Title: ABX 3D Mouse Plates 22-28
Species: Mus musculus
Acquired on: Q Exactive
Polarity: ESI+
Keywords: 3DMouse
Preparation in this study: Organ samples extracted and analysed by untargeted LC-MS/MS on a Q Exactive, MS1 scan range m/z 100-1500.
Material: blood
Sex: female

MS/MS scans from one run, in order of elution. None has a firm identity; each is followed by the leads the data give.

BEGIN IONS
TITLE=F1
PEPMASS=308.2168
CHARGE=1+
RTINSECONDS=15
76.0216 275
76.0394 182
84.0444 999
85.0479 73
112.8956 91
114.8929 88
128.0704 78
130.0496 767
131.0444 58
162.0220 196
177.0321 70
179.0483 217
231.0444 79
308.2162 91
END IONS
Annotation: No formula scored well. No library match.

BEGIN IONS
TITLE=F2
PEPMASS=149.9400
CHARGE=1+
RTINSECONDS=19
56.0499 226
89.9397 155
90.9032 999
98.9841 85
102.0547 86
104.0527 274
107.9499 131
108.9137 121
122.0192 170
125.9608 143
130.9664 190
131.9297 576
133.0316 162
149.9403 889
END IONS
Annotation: Reads as inorganic or metal-containing ion. (p = 0.80)

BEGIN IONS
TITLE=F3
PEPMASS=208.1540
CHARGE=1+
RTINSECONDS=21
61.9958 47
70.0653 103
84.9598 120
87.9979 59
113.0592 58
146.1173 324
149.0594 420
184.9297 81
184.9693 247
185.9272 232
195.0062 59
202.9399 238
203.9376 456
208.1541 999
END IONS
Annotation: Best ion formula, uncertain: C9H22NO4+. The call may need more than this one scan.
